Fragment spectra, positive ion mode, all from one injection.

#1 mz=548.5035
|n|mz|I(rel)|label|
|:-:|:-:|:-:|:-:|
|1|149.0598|100|C9H9O2+|
|2|419.3519|56|C27H47O3+|
|3|107.0495|52|C7H7O+|
|4|167.0703|51|C9H11O3+|
|5|205.1224|6|C13H17O2+|
|6|475.4148|6|C31H55O3+ (C4H11N lost)|
|7|163.1118|5|C11H15O+|
|8|264.2693|2||
What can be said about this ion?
[M+NH4]+ of C35H62O3; probably Irganox 1076, CCCCCCCCCCCCCCCCCCOC(=O)CCc1cc(C(C)(C)C)c(O)c(C(C)(C)C)c1 or a near isomer. (p = 0.73). RT = 1356 s.
Candidates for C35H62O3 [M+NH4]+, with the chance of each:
- Irganox 1076, CCCCCCCCCCCCCCCCCCOC(=O)CCc1cc(C(C)(C)C)c(O)c(C(C)(C)C)c1 (0.73)
- octadecyl 3-(2,3-ditert-butyl-4-hydroxyphenyl)propanoate, CCCCCCCCCCCCCCCCCCOC(=O)CCc1ccc(O)c(C(C)(C)C)c1C(C)(C)C (0.05)
- something else (0.22)

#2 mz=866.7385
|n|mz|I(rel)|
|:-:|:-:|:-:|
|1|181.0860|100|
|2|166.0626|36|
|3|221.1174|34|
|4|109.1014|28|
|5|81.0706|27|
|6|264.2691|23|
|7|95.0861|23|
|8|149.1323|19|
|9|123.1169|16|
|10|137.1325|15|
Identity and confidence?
Low-mass fragments fit 149.1323 C11H17+, 137.1325 C10H17+, 123.1169 C9H15+, 109.1014 C8H13+, 95.0861 C7H11+, 81.0706 C6H9+. RT = 1356 s

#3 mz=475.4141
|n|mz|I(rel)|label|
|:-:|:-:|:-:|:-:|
|1|107.0495|100|C7H7O+|
|2|149.0599|95|C9H9O2+|
|3|70.9465|83||
|4|167.0701|25|C9H11O3+|
|5|70.9430|11||
|6|263.8554|8||
|7|285.1185|7||
|8|271.3335|7||
|9|179.1986|7||
|10|177.1562|6||
Best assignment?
Tentative composition C31H55O3+. (p = 0.75). RT = 1357 s.
Candidates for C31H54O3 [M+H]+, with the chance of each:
- octadecyl 3-(3-tert-butyl-4-hydroxyphenyl)propanoate, CCCCCCCCCCCCCCCCCCOC(=O)CCc1ccc(O)c(C(C)(C)C)c1 (0.08)
- CCCCCCCCCCCCCCCCCCCCCC(=O)OCCCc1ccc(O)cc1 (0.05)
- CCCCCCCCCCCCCCCCCCCCCCOC(=O)CCc1ccc(O)cc1 (in silico) (0.03)
- something else (0.84)

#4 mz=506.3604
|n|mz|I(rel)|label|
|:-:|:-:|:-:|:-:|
|1|264.2686|100|C18H34N+|
|2|390.3728|34||
|3|488.3496|29|C26H51NO5P+ (H2O lost)|
|4|408.3836|27|C26H50NO2+ (H3PO4 lost)|
|5|247.2421|3||
|6|144.1385|2||
|7|168.1383|2||
Best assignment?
Likely the lipid CerP 26:1;O2 (C26H52NO6P, [M+H]+). (p = 0.80). RT = 1358 s

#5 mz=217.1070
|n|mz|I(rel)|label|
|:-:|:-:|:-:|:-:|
|1|217.1071|100|C10H17O5+ precursor|
|2|173.0810|80|C8H13O4+ (C2H4O lost)|
|3|155.0704|32|C8H11O3+ (C2H6O2 lost)|
|4|111.0444|25|C6H7O2+|
|5|129.0548|10|C6H9O3+ (C4H8O2 lost)|
|6|199.0966|9|C10H15O4+ (H2O lost)|
|7|89.0602|8|C4H9O2+|
Identity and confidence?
Tentatively Lactone G (AA-DEG), O=C1CCCCC(=O)OCCOCCO1 (C10H16O5, [M+H]+). This scan alone may not settle the call. (p = 0.58). RT = 1358 s.
Candidates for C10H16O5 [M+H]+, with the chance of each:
- Lactone G (AA-DEG), O=C1CCCCC(=O)OCCOCCO1 (0.58)
- something else (0.42)

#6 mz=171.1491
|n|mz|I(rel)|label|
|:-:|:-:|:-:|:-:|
|1|171.1500|100|C9H19N2O+ precursor|
|2|113.1078|41|C6H13N2+ (C3H6O lost)|
|3|89.0718|35|C3H9N2O+ (C6H10 lost)|
|4|153.0918|31||
|5|111.0810|22|C7H11O+ (C2H8N2 lost)|
|6|125.0962|11|C8H13O+ (CH6N2 lost)|
|7|135.0812|11||
|8|154.1346|11||
|9|107.0861|10|C8H11+ (CH8N2O lost)|
|10|71.0500|8|C4H7O+|
Best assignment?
Composition C9H19N2O+; not identified further. This scan alone may not settle the call. (p = 0.98). RT = 1358 s.
Candidates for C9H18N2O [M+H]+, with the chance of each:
- 3-Cyclohexyl-1,1-dimethylurea, CN(C)C(=O)NC1CCCCC1 (0.15)
- something else (0.85)

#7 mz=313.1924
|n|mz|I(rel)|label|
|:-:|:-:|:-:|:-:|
|1|215.0832|100|C10H16O3P+ (C7H14 lost)|
|2|72.0280|29||
|3|72.0324|10||
|4|159.0202|10|C6H8O3P+|
Which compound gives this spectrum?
Tentative composition C17H30O3P+. This scan alone may not settle the call. (p = 0.73). RT = 1359 s

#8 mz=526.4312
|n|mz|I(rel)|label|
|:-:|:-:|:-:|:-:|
|1|327.2014|100|C14H31O8+|
|2|133.0859|46||
|3|89.0603|32||
|4|177.1125|20||
|5|283.1761|4||
|6|221.1382|4||
|7|422.0332|3||
|8|250.2407|2||
|9|250.2648|2||
|10|239.1476|2||
Best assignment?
Likely formula C27H56O8 ([M+NH4]+, ion C27H60NO8+). (p = 0.89). RT = 1359 s

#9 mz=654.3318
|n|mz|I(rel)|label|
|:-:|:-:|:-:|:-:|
|1|637.3047|100|C33H51O8P2+ (NH3 lost)|
|2|581.2446|40|C29H43O8P2+ (C4H11N lost)|
|3|636.6297|34||
|4|70.9063|31||
|5|358.0683|9||
|6|239.0961|8|C9H21O3P2+|
|7|430.0885|4||
|8|91.0581|4||
|9|357.0703|4||
|10|356.0711|4||
Which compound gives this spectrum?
Tentatively CC(C)(C)c1ccc(OP2(=O)OCC3(CO2)COP(=O)(Oc2ccc(C(C)(C)C)cc2C(C)(C)C)OC3)c(C(C)(C)C)c1 (C33H50O8P2, [M+NH4]+). This scan alone may not settle the call. (p = 0.60). RT = 1361 s.
Candidates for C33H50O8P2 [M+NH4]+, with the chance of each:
- CC(C)(C)c1ccc(OP2(=O)OCC3(CO2)COP(=O)(Oc2ccc(C(C)(C)C)cc2C(C)(C)C)OC3)c(C(C)(C)C)c1 (0.60)
- something else (0.40)

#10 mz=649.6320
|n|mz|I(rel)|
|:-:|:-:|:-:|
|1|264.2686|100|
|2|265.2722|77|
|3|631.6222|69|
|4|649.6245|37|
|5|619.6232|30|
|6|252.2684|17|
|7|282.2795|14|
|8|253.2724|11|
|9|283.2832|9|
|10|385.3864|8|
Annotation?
Tentative composition C42H82NO3+. What was isolated is the M+1 isotope of that ion. RT = 1362 s

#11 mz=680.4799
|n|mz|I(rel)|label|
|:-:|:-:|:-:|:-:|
|1|663.4550|100|C42H64O4P+ (NH3 lost)|
|2|607.3921|88|C38H56O4P+ (C4H11N lost)|
|3|551.3307|35|C34H48O4P+|
|4|624.3829|11||
|5|589.6970|3||
|6|402.3200|3||
|7|254.7160|3||
|8|139.0621|3||
|9|207.9324|3||
|10|123.9701|2||
What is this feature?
Tentatively Tris(2,4-di-tert-butylphenyl)phosphate, CC(C)(C)c1ccc(OP(=O)(Oc2ccc(C(C)(C)C)cc2C(C)(C)C)Oc2ccc(C(C)(C)C)cc2C(C)(C)C)c(C(C)(C)C)c1 (C42H63O4P, [M+NH4]+). This scan alone may not settle the call. (p = 0.69). RT = 1363 s.
Candidates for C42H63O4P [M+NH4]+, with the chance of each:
- Tris(2,4-di-tert-butylphenyl)phosphate, CC(C)(C)c1ccc(OP(=O)(Oc2ccc(C(C)(C)C)cc2C(C)(C)C)Oc2ccc(C(C)(C)C)cc2C(C)(C)C)c(C(C)(C)C)c1 (0.69)
- something else (0.31)

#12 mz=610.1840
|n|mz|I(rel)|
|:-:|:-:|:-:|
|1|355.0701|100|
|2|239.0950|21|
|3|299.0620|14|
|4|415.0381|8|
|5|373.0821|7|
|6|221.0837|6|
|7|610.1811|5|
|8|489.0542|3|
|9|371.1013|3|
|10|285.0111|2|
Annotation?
Reads as siloxane background ion. (p = 0.95). RT = 1365 s

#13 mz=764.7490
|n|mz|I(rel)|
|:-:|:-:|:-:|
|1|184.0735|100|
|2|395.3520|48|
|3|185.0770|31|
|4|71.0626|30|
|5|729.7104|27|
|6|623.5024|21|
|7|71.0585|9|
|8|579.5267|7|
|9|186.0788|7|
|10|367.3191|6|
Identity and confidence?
Mass differences fit H2O + NH3 to 729.7104. RT = 1372 s

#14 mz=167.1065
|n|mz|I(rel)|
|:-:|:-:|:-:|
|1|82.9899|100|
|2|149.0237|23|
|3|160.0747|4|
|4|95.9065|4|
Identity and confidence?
Likely formula C10H14O2 ([M+H]+, ion C10H15O2+). Much of the strong signal is not assigned to this ion. RT = 1376 s

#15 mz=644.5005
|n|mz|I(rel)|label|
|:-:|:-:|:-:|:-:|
|1|264.2685|100|C18H34N+|
|2|528.5125|34||
|3|626.4911|31|C36H69NO5P+ (H2O lost)|
|4|546.5243|22|C36H68NO2+ (H3PO4 lost)|
|5|71.9537|12||
|6|133.0860|11||
|7|177.1120|9||
|8|89.0602|8||
|9|459.2787|5||
|10|264.2967|4||
What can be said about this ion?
Tentatively the lipid CerP 36:2;O2 (C36H70NO6P, [M+H]+). (p = 0.60). RT = 1377 s

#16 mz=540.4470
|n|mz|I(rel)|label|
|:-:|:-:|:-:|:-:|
|1|327.2013|100|C14H31O8+|
|2|70.9267|66||
|3|133.0860|50||
|4|89.0602|39||
|5|177.1125|25||
|6|283.1740|7|C12H27O7+|
|7|221.1399|7||
|8|453.3479|6||
|9|129.0235|4||
Identity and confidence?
Tentatively CCCCCCCCCCCCCCOCCOCCOCCOCCOCCOCCOCCO or a related isomer (C28H58O8, [M+NH4]+). (p = 0.57). RT = 1379 s.
Candidates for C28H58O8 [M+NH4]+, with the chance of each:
- CCCCCCCCCCCCCCOCCOCCOCCOCCOCCOCCOCCO (0.57)
- something else (0.43)

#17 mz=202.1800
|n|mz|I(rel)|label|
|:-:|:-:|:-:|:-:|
|1|202.1800|100|C11H24NO2+ precursor|
|2|102.0921|44|C5H12NO+|
|3|167.1068|10||
|4|185.1175|10||
|5|100.1129|8|C6H14N+|
|6|144.1382|7|C8H18NO+ (C3H6O lost)|
|7|101.0972|5||
|8|59.0426|4||
What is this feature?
Composition C11H24NO2+; not identified further. (p = 1.00). RT = 1381 s.
Candidates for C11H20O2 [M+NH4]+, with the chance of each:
- Cyclohexyl isovalerate, CC(C)CC(=O)OC1CCCCC1 (0.27)
- something else (0.73)

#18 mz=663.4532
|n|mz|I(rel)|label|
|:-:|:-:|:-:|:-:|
|1|607.3911|100|C38H56O4P+ (C4H8 lost)|
|2|551.3286|91|C34H48O4P+|
|3|663.4532|33|C42H64O4P+ precursor|
|4|495.2661|27|C30H40O4P+|
Annotation?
[M+H]+ of C42H63O4P, probably Tris(2,4-di-tert-butylphenyl)phosphate, CC(C)(C)c1ccc(OP(=O)(Oc2ccc(C(C)(C)C)cc2C(C)(C)C)Oc2ccc(C(C)(C)C)cc2C(C)(C)C)c(C(C)(C)C)c1. Class: Organic phosphoric acids and derivatives. (p = 0.78). RT = 1382 s.
Candidates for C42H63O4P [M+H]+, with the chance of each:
- Tris(2,4-di-tert-butylphenyl)phosphate, CC(C)(C)c1ccc(OP(=O)(Oc2ccc(C(C)(C)C)cc2C(C)(C)C)Oc2ccc(C(C)(C)C)cc2C(C)(C)C)c(C(C)(C)C)c1 (0.78)
- something else (0.22)

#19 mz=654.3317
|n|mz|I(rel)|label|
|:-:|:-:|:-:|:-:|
|1|637.3051|100|C33H51O8P2+ (NH3 lost)|
|2|581.2421|39|C29H43O8P2+ (C4H11N lost)|
|3|239.0955|11|C9H21O3P2+|
|4|357.0665|6||
|5|636.6413|6||
|6|431.0907|3||
|7|358.0717|3||
|8|540.6578|3||
|9|613.4488|3||
|10|383.0919|3||
What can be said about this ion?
Tentatively CC(C)(C)c1ccc(OP2(=O)OCC3(CO2)COP(=O)(Oc2ccc(C(C)(C)C)cc2C(C)(C)C)OC3)c(C(C)(C)C)c1 (C33H50O8P2, [M+NH4]+). This scan alone may not settle the call. (p = 0.58). RT = 1384 s.
Candidates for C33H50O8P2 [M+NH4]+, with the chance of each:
- CC(C)(C)c1ccc(OP2(=O)OCC3(CO2)COP(=O)(Oc2ccc(C(C)(C)C)cc2C(C)(C)C)OC3)c(C(C)(C)C)c1 (0.58)
- something else (0.42)

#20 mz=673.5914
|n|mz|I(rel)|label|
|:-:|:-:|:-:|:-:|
|1|673.5952|100|C47H77O2+ precursor|
|2|369.3524|56|C27H45+|
|3|81.0705|29|C6H9+|
|4|95.0862|11|C7H11+|
|5|385.3096|9|C26H41O2+|
|6|397.3109|8|C27H41O2+|
|7|357.2845|6||
|8|257.2283|6||
|9|432.8018|6||
|10|121.1019|5|C9H13+|
Best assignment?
Likely formula C47H76O2 ([M+H]+, ion C47H77O2+). Class: Steroids and steroid derivatives. (p = 0.77). RT = 1386 s

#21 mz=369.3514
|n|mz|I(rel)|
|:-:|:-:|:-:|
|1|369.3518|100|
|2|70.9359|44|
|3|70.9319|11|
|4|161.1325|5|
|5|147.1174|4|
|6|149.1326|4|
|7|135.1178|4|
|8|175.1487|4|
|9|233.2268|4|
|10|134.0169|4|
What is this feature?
Tentative composition C27H45+. Possibly formed in the source. RT = 1388 s

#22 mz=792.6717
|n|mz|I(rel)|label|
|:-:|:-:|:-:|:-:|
|1|264.2687|100|C18H34N+|
|2|792.6711|36|C48H90NO7+ precursor|
|3|612.6079|28|C42H78NO+|
|4|651.5347|14||
|5|607.5561|12||
|6|630.6179|11|C42H80NO2+|
|7|614.6245|5|C42H80NO+|
|8|282.2791|5|C18H36NO+|
|9|600.6090|4|C41H78NO+|
|10|252.2688|4||
What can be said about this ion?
Likely the lipid HexCer 42:2;O2 (C48H91NO8, [M+H-H2O]+). (p = 0.79). RT = 1388 s

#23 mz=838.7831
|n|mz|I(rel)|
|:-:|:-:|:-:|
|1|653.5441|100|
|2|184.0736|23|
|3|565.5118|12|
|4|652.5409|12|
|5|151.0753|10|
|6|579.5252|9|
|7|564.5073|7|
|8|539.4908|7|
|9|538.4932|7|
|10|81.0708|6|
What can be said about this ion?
Tentative composition C52H104NO6+. Much of the strong signal is not assigned to this ion. RT = 1388 s

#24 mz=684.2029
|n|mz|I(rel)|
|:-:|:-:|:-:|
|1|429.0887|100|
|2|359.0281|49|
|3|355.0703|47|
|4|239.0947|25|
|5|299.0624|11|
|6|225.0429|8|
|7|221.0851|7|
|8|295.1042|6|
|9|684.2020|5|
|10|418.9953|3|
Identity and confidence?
Reads as siloxane background ion. (p = 0.95). RT = 1390 s

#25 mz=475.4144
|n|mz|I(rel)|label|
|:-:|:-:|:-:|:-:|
|1|149.0598|100|C9H9O2+|
|2|107.0496|95|C7H7O+|
|3|167.0719|12||
|4|353.2853|9||
|5|163.1115|8|C11H15O+|
|6|439.8185|7||
|7|187.9883|7||
|8|180.0972|6||
|9|177.8320|6||
|10|295.8096|6||
Identity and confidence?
Tentatively octadecyl 3-(3-tert-butyl-4-hydroxyphenyl)propanoate, CCCCCCCCCCCCCCCCCCOC(=O)CCc1ccc(O)c(C(C)(C)C)c1 or a related isomer (C31H54O3, [M+H]+). (p = 0.69). RT = 1392 s.
Candidates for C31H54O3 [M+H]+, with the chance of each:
- octadecyl 3-(3-tert-butyl-4-hydroxyphenyl)propanoate, CCCCCCCCCCCCCCCCCCOC(=O)CCc1ccc(O)c(C(C)(C)C)c1 (0.69)
- tetradecyl 3-(3,5-ditert-butyl-4-hydroxyphenyl)propanoate, CCCCCCCCCCCCCCOC(=O)CCc1cc(C(C)(C)C)c(O)c(C(C)(C)C)c1 (0.04)
- something else (0.27)

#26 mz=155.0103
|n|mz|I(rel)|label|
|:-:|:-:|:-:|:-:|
|1|98.9846|100|H4O4P+ (C3H4O lost)|
|2|155.0105|26|C3H8O5P+ precursor|
|3|137.1077|11||
|4|109.1018|9||
|5|57.0345|9|C3H5O+ (H3PO4 lost)|
|6|67.0551|9||
|7|128.9508|5||
|8|137.0968|4||
|9|96.0817|3||
|10|95.0861|3||
What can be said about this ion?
Tentative composition C3H8O5P+. This spectrum alone may not be enough to confirm it. (p = 0.83). RT = 1395 s.
Candidates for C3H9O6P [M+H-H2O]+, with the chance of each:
- Glycerol 3-phosphate, O=P(O)(O)OCC(O)CO (0.28)
- something else (0.72)

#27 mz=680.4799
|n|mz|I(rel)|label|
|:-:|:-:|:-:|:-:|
|1|607.3919|100|C38H56O4P+ (C4H11N lost)|
|2|663.4539|93|C42H64O4P+ (NH3 lost)|
|3|551.3276|37|C34H48O4P+|
|4|624.3885|16||
|5|568.3215|5||
|6|512.2506|5||
|7|607.3007|5||
|8|480.7337|5||
|9|250.8907|4||
|10|464.5475|4||
What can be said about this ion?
Tentatively Tris(2,4-di-tert-butylphenyl)phosphate, CC(C)(C)c1ccc(OP(=O)(Oc2ccc(C(C)(C)C)cc2C(C)(C)C)Oc2ccc(C(C)(C)C)cc2C(C)(C)C)c(C(C)(C)C)c1 (C42H63O4P, [M+NH4]+). This scan alone may not settle the call. (p = 0.66). RT = 1396 s.
Candidates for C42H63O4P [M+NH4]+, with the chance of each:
- Tris(2,4-di-tert-butylphenyl)phosphate, CC(C)(C)c1ccc(OP(=O)(Oc2ccc(C(C)(C)C)cc2C(C)(C)C)Oc2ccc(C(C)(C)C)cc2C(C)(C)C)c(C(C)(C)C)c1 (0.66)
- something else (0.34)

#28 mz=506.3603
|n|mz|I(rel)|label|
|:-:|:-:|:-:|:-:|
|1|264.2687|100|C18H34N+|
|2|390.3731|36||
|3|488.3504|32|C26H51NO5P+ (H2O lost)|
|4|408.3838|28|C26H50NO2+ (H3PO4 lost)|
|5|247.2422|3||
|6|168.1384|2||
|7|144.1384|2||
Identity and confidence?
Likely the lipid CerP 26:1;O2 (C26H52NO6P, [M+H]+). (p = 0.80). RT = 1399 s

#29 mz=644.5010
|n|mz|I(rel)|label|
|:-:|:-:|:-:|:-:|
|1|264.2686|100|C18H34N+|
|2|626.4915|38|C36H69NO5P+ (H2O lost)|
|3|528.5149|38||
|4|546.5261|26|C36H68NO2+ (H3PO4 lost)|
|5|133.0866|14||
|6|177.1121|7||
|7|89.0605|4||
|8|459.2793|4||
|9|264.2967|4||
|10|219.8575|2||
What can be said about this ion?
Tentatively the lipid CerP 36:2;O2 (C36H70NO6P, [M+H]+). (p = 0.60). RT = 1400 s

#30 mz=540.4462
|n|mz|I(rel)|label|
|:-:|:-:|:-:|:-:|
|1|327.2011|100|C14H31O8+|
|2|133.0861|51||
|3|70.9208|41||
|4|89.0602|29||
|5|177.1132|18||
|6|70.9251|8||
|7|301.0584|5||
|8|495.1632|5||
|9|208.1362|4||
|10|482.4485|4||
Which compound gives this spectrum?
Tentatively CCCCCCCCCCCCCCOCCOCCOCCOCCOCCOCCOCCO or a related isomer (C28H58O8, [M+NH4]+). This scan alone may not settle the call. (p = 0.53). RT = 1400 s.
Candidates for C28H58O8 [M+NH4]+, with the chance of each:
- CCCCCCCCCCCCCCOCCOCCOCCOCCOCCOCCOCCO (0.53)
- something else (0.47)

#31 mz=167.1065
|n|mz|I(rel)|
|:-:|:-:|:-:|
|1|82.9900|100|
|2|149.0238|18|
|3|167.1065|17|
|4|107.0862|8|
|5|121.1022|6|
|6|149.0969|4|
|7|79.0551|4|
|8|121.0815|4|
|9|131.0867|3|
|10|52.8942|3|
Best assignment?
Tentative composition C10H15O2+. This spectrum alone may not be enough to confirm it. Much of the strong signal is not assigned to this ion. RT = 1401 s

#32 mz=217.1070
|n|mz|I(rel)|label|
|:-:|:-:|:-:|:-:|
|1|217.1071|100|C10H17O5+ precursor|
|2|173.0809|73|C8H13O4+ (C2H4O lost)|
|3|155.0702|36|C8H11O3+ (C2H6O2 lost)|
|4|111.0444|21|C6H7O2+|
|5|129.0545|10|C6H9O3+ (C4H8O2 lost)|
|6|199.0968|10|C10H15O4+ (H2O lost)|
|7|89.0604|9|C4H9O2+|
|8|101.0601|3||
Which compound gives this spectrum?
Tentatively Lactone G (AA-DEG), O=C1CCCCC(=O)OCCOCCO1 (C10H16O5, [M+H]+). This scan alone may not settle the call. (p = 0.58). RT = 1402 s.
Candidates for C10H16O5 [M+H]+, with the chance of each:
- Lactone G (AA-DEG), O=C1CCCCC(=O)OCCOCCO1 (0.58)
- something else (0.42)

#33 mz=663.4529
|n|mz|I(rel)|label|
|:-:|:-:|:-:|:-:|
|1|607.3911|100|C38H56O4P+ (C4H8 lost)|
|2|551.3287|95|C34H48O4P+|
|3|663.4538|34|C42H64O4P+ precursor|
|4|495.2661|26|C30H40O4P+|
What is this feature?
[M+H]+ of C42H63O4P, probably Tris(2,4-di-tert-butylphenyl)phosphate, CC(C)(C)c1ccc(OP(=O)(Oc2ccc(C(C)(C)C)cc2C(C)(C)C)Oc2ccc(C(C)(C)C)cc2C(C)(C)C)c(C(C)(C)C)c1. (p = 0.78). RT = 1403 s.
Candidates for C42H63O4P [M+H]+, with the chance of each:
- Tris(2,4-di-tert-butylphenyl)phosphate, CC(C)(C)c1ccc(OP(=O)(Oc2ccc(C(C)(C)C)cc2C(C)(C)C)Oc2ccc(C(C)(C)C)cc2C(C)(C)C)c(C(C)(C)C)c1 (0.78)
- something else (0.22)

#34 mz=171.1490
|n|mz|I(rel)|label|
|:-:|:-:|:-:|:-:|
|1|171.1500|100|C9H19N2O+ precursor|
|2|89.0715|32|C3H9N2O+ (C6H10 lost)|
|3|113.1078|24|C6H13N2+ (C3H6O lost)|
|4|153.0914|22||
|5|107.0860|21|C8H11+ (CH8N2O lost)|
|6|125.0961|18|C8H13O+ (CH6N2 lost)|
|7|111.0808|10|C7H11O+ (C2H8N2 lost)|
|8|93.0706|9|C7H9+ (C2H10N2O lost)|
|9|135.0807|8||
|10|70.0660|8|C4H8N+|
Best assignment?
Likely formula C9H18N2O ([M+H]+, ion C9H19N2O+). (p = 0.70). RT = 1410 s

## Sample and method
Source: Mus musculus
Mass spectrometer: Q Exactive
Material: whole brain
Extract: chloroform lipid extract, 3x diluted
Genotype: wild type
Project: MetaboLights MTBLS378 - GNPS FDR-controlled metabolite annotation for high-resolution imaging mass spectrometry imaging MS (LC-MS assay)
Keywords: GNPS Metabolomics MetaboLights
